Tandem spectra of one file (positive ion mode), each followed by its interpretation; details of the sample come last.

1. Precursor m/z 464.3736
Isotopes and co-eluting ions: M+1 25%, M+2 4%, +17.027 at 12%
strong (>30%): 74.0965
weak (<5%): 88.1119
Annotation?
Best ion formula, uncertain: C28H50NO4+. Estimated probability 0.75. RT 4.6 min. Energy setting: 22.5.
Peaks: 74.0965 = C4H12N+

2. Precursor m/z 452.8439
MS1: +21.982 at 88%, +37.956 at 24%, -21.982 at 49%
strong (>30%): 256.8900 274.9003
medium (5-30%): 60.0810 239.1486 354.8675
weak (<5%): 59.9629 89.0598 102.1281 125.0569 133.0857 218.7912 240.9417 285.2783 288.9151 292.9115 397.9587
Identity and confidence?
Reads as inorganic or metal-containing ion. Estimated probability 0.80. RT 4.6 min. Energy setting: 22.5.

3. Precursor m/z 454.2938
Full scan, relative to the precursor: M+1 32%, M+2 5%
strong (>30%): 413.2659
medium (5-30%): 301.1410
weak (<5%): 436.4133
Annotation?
Best ion formula, uncertain: C26H41NNaO4+. This ion alone may not settle the call. Estimated probability 0.87. RT 4.6 min. Energy setting: 22.5.
Peaks: 301.1410 = C16H22NaO4+; 413.2659 = C24H38NaO4+ loss of C2H3N

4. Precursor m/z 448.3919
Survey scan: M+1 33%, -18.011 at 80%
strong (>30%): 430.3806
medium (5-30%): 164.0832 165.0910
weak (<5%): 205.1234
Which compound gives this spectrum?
Tentative formulas, best first: C27H50N3O2+ 0.59. If right, neutral C27H49N3O2, [M+H]+. If C27H50N3O2+: fragments: 430.3806 C27H48N3O+, 205.1234 C13H17O2+, 165.0910 C10H13O2+. Neutral losses: H2O to 430.3806. RT 4.8 min. Energy setting: 22.5.

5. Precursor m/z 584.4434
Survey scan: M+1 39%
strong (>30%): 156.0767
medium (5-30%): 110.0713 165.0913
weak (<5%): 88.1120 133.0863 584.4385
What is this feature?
Tentative formulas, best first: C35H58N3O4+ 0.16. RT 4.8 min. Energy setting: 22.5.

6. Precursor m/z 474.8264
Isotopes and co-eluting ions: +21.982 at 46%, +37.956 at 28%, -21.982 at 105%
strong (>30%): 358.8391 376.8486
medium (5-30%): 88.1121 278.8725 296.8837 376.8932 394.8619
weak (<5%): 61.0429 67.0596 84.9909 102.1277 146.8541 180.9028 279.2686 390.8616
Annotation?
Reads as inorganic or metal-containing ion. Estimated probability 0.80. RT 4.8 min. Energy setting: 22.5.

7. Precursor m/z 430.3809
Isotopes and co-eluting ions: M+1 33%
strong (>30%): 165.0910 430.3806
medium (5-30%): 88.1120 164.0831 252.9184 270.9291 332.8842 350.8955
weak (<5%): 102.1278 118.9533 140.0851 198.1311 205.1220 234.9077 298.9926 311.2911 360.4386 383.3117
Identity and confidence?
Low-mass fragments fit 102.1278 C6H16N+, 88.1120 C5H14N+. RT 4.8 min. Energy setting: 22.5.

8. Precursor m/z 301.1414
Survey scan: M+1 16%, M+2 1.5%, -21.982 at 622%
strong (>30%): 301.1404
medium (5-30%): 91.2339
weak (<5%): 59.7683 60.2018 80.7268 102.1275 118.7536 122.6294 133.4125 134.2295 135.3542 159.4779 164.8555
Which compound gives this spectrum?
Composition C16H22NaO4+; not identified further. This ion alone may not settle the call. RT 5.0 min. Energy setting: 22.5.

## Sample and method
Species: Homo sapiens
MS platform: Thermo Q Exactive Orbitrap
Sample metadata: strain: HepG2; method: Reversed phase; Acquity CSH C18 (100 x 2.1mm, 1.7um); treatment: desaturase inhibitor; time: 24 h; material: HepG2 cells
Title: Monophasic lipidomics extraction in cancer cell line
